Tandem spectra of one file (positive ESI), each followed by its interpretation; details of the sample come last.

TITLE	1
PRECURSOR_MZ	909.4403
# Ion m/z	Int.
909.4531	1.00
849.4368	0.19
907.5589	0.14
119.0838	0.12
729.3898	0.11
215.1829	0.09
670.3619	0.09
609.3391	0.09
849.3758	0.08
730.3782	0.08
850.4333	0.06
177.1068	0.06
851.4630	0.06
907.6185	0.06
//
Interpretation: Tentative composition C44H70NaO18+. This scan alone may not settle the call. Eluted at 6.5 min.

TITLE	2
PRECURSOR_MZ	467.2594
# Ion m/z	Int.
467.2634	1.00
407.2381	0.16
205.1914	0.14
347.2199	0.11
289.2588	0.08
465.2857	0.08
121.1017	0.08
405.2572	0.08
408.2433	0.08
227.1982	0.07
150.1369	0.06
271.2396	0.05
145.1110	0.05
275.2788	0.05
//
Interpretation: Tentative composition C23H40NaO8+. This scan alone may not settle the call. Eluted at 6.6 min.

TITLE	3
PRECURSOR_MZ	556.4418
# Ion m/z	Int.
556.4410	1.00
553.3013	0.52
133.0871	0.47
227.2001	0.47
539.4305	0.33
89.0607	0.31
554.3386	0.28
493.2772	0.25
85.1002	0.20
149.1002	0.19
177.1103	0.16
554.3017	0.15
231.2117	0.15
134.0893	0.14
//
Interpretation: Tentative composition C28H62NO9+. This scan alone may not settle the call. Eluted at 6.6 min.

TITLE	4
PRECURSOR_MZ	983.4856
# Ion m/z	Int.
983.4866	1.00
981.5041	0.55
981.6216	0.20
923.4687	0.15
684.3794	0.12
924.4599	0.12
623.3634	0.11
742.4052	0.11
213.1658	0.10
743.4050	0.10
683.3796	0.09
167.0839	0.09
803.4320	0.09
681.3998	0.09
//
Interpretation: Tentative composition C47H76NaO20+. This scan alone may not settle the call. Eluted at 6.6 min.

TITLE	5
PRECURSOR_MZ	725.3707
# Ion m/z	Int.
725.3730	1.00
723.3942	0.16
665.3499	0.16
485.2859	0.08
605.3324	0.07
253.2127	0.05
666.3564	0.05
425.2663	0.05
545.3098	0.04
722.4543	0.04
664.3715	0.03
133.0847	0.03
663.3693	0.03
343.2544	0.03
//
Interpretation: Tentative composition C35H58NaO14+. Eluted at 6.6 min.
Assigned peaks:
133.0847 C6H13O3+
253.2127 C14H30NaO2+
425.2663 C25H38NaO4+
485.2859 C27H42NaO6+
545.3098 C29H46NaO8+
605.3324 C33H49O10+
663.3693 C34H56NaO11+ (CH2O3 lost)
665.3499 C33H54NaO12+ (C2H4O2 lost)
725.3730 C35H58NaO14+ precursor

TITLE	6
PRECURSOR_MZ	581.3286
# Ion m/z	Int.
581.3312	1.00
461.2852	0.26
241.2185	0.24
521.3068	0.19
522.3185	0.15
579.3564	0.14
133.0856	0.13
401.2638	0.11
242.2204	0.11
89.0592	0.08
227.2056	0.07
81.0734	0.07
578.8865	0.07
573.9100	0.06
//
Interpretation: Tentative composition C31H49O10+. This scan alone may not settle the call. Eluted at 6.6 min.

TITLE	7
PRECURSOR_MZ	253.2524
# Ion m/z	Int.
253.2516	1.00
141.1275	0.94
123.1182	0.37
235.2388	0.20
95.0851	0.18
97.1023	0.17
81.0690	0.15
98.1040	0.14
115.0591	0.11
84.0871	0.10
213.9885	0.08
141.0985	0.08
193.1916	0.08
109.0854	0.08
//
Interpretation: Ion C17H33O+, likely [M+H]+ of C17H32O; structure open. Eluted at 6.6 min.
Assigned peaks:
81.0690 C6H9+
95.0851 C7H11+
141.1275 C9H17O+
253.2516 C17H33O+ precursor

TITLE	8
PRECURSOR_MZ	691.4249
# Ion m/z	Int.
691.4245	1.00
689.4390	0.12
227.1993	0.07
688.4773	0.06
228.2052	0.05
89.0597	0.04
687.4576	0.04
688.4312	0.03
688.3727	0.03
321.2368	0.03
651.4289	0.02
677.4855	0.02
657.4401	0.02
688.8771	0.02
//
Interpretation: Tentative composition C33H64NaO13+. Another ion of the same compound would help confirm this. Eluted at 6.6 min.

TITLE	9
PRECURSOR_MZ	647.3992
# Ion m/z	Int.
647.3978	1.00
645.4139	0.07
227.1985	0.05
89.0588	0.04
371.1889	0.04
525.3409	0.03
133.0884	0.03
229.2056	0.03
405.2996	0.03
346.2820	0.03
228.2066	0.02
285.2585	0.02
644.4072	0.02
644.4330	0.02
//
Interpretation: Small ions: 89.0588 C4H9O2+. Commonly read as 89.0588 (polyethylene glycol unit), though other structures fit. Eluted at 6.7 min.

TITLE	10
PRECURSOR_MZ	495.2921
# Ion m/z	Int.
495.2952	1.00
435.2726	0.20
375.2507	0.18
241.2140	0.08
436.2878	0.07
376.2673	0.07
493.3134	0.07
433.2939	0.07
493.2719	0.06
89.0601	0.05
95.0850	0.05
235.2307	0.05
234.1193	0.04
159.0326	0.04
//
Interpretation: Tentative composition C25H44NaO8+. This scan alone may not settle the call. Eluted at 6.7 min.

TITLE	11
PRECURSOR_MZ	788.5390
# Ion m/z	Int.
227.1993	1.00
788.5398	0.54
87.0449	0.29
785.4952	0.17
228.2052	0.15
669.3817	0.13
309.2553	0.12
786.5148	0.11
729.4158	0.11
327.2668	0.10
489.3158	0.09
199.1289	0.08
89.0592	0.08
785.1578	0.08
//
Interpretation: Tentatively CCCCCCCCCCCC(=O)OCCOCCOCCOCCOCCOCCOCCOCCOCCOCCOCCOCCOC(C)=O or a related isomer (C38H74O15, [M+NH4]+). Likely class: Fatty Acyls. This scan alone may not settle the call. Eluted at 6.7 min.
Assigned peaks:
87.0449 C4H7O2+
89.0592 C4H9O2+
227.1993 C14H27O2+
309.2553 C23H33+
327.2668 C23H35O+
788.5398 C38H78NO15+ precursor
Candidates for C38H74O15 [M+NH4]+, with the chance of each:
CCCCCCCCCCCC(=O)OCCOCCOCCOCCOCCOCCOCCOCCOCCOCCOCCOCCOC(C)=O (65%)
CCCCCCCCCCCC(=O)OCCOCCOCCOCCOCCOCCOCCOCCOCCOCCOCCOCCC(=O)OC (3%)
other (32%)

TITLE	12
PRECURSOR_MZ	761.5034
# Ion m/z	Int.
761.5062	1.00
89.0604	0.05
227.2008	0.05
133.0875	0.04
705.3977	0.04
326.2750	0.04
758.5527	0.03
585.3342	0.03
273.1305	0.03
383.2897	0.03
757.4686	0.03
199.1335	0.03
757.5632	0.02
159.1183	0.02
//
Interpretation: Tentative composition C40H73O13+. This scan alone may not settle the call. Eluted at 6.7 min.

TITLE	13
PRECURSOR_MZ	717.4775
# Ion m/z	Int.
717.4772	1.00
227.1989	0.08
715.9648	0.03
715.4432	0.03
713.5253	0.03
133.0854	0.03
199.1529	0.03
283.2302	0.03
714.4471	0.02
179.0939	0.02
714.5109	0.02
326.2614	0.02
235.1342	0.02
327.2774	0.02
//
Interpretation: Tentative composition C38H69O12+. This scan alone may not settle the call. Eluted at 6.7 min.

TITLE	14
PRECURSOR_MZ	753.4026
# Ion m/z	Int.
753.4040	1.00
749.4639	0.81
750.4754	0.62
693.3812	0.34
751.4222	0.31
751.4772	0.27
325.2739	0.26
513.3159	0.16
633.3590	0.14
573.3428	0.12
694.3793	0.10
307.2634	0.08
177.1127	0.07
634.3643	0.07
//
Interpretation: Losses from the precursor: C2H4O2 to 693.3812. Eluted at 6.7 min.

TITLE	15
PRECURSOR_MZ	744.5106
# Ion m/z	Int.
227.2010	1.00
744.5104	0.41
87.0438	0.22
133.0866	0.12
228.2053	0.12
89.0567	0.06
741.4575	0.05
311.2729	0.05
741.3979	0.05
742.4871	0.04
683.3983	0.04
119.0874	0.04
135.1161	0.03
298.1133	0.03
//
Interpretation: Tentatively CCCCCCCCCCCC(=O)OCCOCCOCCOCCOCCOCCOCCOCCOCCOCCOCCOC(C)=O or a related isomer (C36H70O14, [M+NH4]+). Likely class: Fatty Acyls. Eluted at 6.7 min.
Assigned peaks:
87.0438 C4H7O2+
133.0866 C6H13O3+
227.2010 C14H27O2+
311.2729 C23H35+
744.5104 C36H74NO14+ precursor
Candidates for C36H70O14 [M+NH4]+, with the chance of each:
CCCCCCCCCCCC(=O)OCCOCCOCCOCCOCCOCCOCCOCCOCCOCCOCCOC(C)=O (67%)
other (33%)

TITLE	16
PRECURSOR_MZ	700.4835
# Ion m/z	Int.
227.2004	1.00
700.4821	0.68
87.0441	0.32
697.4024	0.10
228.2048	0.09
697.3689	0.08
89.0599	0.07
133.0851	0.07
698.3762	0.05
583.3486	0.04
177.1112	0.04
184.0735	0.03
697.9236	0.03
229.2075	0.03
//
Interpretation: Tentatively CCCCCCCCCCCC(=O)OCCOCCOCCOCCOCCOCCOCCOCCOCCOCCOC(C)=O or a related isomer (C34H66O13, [M+NH4]+). Eluted at 6.7 min.
Assigned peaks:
87.0441 C4H7O2+
89.0599 C4H9O2+
133.0851 C6H13O3+
227.2004 C14H27O2+
700.4821 C34H70NO13+ precursor
Candidates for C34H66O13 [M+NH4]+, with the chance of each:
CCCCCCCCCCCC(=O)OCCOCCOCCOCCOCCOCCOCCOCCOCCOCCOC(C)=O (69%)
CCCCCCCCCCCC(=O)OCCOCCOCCOCCOCCOCCOCCOCCOCCOCCC(=O)OC (3%)
other (28%)

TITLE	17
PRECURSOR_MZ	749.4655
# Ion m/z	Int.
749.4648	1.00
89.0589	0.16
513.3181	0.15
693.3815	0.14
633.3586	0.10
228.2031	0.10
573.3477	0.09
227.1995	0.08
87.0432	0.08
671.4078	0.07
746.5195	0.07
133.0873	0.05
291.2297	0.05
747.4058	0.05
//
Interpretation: Ion formula C36H70NaO14+; adduct and structure open. Another ion of the same compound would help confirm this. Eluted at 6.7 min.

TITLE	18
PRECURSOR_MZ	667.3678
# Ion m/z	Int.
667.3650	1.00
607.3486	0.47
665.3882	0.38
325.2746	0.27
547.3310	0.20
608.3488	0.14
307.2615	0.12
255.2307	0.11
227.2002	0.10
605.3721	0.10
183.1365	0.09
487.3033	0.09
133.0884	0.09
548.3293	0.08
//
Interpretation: Losses from the precursor: C2H4O2 to 607.3486, C6H12O6 to 487.3033. Eluted at 6.7 min.

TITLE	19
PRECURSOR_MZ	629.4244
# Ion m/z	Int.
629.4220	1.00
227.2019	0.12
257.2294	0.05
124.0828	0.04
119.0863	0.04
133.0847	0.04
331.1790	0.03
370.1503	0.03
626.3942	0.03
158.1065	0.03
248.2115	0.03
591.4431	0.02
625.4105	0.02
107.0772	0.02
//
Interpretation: Tentative composition C34H61O10+. This scan alone may not settle the call. Eluted at 6.7 min.

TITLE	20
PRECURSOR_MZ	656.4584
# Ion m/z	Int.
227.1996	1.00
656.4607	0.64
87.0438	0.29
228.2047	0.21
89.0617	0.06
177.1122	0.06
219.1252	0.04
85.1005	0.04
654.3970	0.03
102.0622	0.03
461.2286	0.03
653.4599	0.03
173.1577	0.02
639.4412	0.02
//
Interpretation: [M+NH4]+ of C32H62O12; probably CCCCCCCCCCCC(=O)OCCOCCOCCOCCOCCOCCOCCOCCOCCOC(C)=O or a near isomer. Likely class: Fatty Acyls. This scan alone may not settle the call. Eluted at 6.7 min.
Assigned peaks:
87.0438 C4H7O2+
177.1122 C8H17O4+
227.1996 C14H27O2+
656.4607 C32H66NO12+ precursor
Candidates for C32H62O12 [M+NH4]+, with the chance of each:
CCCCCCCCCCCC(=O)OCCOCCOCCOCCOCCOCCOCCOCCOCCOC(C)=O (75%)
other (25%)

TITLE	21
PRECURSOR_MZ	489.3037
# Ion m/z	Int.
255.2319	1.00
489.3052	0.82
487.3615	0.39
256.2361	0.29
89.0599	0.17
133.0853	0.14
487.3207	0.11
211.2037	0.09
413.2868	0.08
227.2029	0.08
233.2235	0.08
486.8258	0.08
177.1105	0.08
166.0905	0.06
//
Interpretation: Small ions: 89.0599 C4H9O2+. Commonly read as 89.0599 (polyethylene glycol unit), though other structures fit. Eluted at 6.7 min.

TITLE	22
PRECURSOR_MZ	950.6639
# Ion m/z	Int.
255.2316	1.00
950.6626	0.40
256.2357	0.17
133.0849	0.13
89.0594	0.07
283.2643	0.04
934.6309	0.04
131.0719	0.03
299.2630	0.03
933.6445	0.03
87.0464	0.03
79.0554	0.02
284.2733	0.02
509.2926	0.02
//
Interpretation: [M+NH4]+ of C46H92O18; probably CCCCCCCCCCCCCC(=O)OCCOCCOCCOCCOCCOCCOCCOCCOCCOCCOCCOCCOCCOCCOCCOCCO or a near isomer. Likely class: Fatty Acyls. Eluted at 6.7 min.
Assigned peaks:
89.0594 C4H9O2+
133.0849 C6H13O3+
255.2316 C16H31O2+
283.2643 C18H35O2+
950.6626 C46H96NO18+ precursor
Candidates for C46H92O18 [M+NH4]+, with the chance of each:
CCCCCCCCCCCCCC(=O)OCCOCCOCCOCCOCCOCCOCCOCCOCCOCCOCCOCCOCCOCCOCCOCCO (72%)
other (28%)

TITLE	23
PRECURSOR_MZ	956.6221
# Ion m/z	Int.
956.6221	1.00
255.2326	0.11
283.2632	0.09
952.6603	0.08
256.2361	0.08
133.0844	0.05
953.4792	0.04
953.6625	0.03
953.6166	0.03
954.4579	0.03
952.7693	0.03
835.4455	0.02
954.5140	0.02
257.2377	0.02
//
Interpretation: Tentatively the lipid PI 42:6 (C51H87O13P, [M+NH4]+). Eluted at 6.8 min.

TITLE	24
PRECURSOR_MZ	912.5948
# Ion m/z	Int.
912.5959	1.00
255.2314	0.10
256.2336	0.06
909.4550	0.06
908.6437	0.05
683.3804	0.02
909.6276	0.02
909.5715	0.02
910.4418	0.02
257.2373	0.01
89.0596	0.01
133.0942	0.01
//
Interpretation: Tentative composition C49H87NO12P+. This scan alone may not settle the call. Eluted at 6.8 min.

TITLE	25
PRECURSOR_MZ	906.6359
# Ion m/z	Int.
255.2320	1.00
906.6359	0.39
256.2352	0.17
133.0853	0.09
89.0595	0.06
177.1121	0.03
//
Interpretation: [M+NH4]+ of C44H88O17; probably CCCCCCCCCCCCCC(=O)OCCOCCOCCOCCOCCOCCOCCOCCOCCOCCOCCOCCOCCOCCOCCO or a near isomer. Likely class: Fatty Acyls. Eluted at 6.8 min.
Assigned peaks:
89.0595 C4H9O2+
133.0853 C6H13O3+
255.2320 C16H31O2+
906.6359 C44H92NO17+ precursor
Candidates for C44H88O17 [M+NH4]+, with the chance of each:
CCCCCCCCCCCCCC(=O)OCCOCCOCCOCCOCCOCCOCCOCCOCCOCCOCCOCCOCCOCCOCCO (78%)
other (22%)

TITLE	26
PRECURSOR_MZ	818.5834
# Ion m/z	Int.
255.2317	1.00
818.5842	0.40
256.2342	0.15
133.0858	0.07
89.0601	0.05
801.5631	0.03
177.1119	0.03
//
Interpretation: [M+NH4]+ of C40H80O15; probably CCCCCCCCCCCCCC(=O)OCCOCCOCCOCCOCCOCCOCCOCCOCCOCCOCCOCCOCCO or a near isomer. Likely class: Fatty Acyls. Eluted at 6.8 min.
Assigned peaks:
89.0601 C4H9O2+
133.0858 C6H13O3+
255.2317 C16H31O2+
818.5842 C40H84NO15+ precursor
Candidates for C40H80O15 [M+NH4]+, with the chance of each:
CCCCCCCCCCCCCC(=O)OCCOCCOCCOCCOCCOCCOCCOCCOCCOCCOCCOCCOCCO (78%)
other (22%)

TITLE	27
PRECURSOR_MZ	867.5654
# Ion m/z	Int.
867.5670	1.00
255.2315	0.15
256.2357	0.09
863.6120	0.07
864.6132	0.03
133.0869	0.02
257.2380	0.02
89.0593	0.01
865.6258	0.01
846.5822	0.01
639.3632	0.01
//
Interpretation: Tentative composition C42H84NaO16+. Another ion of the same compound would help confirm this. Eluted at 6.8 min.

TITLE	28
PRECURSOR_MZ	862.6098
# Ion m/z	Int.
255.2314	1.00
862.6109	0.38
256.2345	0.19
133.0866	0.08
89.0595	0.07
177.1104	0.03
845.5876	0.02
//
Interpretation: [M+NH4]+ of C42H84O16; probably CCCCCCCCCCCCCC(=O)OCCOCCOCCOCCOCCOCCOCCOCCOCCOCCOCCOCCOCCOCCO or a near isomer. Likely class: Fatty Acyls. Eluted at 6.8 min.
Assigned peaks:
89.0595 C4H9O2+
133.0866 C6H13O3+
255.2314 C16H31O2+
862.6109 C42H88NO16+ precursor
Candidates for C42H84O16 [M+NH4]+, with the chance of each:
CCCCCCCCCCCCCC(=O)OCCOCCOCCOCCOCCOCCOCCOCCOCCOCCOCCOCCOCCOCCO (78%)
other (22%)

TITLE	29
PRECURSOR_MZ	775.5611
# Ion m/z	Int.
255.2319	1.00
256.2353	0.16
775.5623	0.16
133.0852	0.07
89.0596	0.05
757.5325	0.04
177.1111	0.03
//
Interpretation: Tentative composition C39H81O14+. What was isolated is the M+2 isotope of that ion. Eluted at 6.8 min.

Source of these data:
Organism or sample type: Homo sapiens
MS platform: maXis
Preparation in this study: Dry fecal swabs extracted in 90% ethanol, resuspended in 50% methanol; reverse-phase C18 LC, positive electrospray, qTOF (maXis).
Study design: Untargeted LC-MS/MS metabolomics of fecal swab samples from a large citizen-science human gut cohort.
Clinical group: unhealthy (not otherwise specified)
Extract: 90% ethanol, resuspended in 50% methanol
Material: feces
Title: AmericanGut3K dataset
Keywords: Fecal
Repository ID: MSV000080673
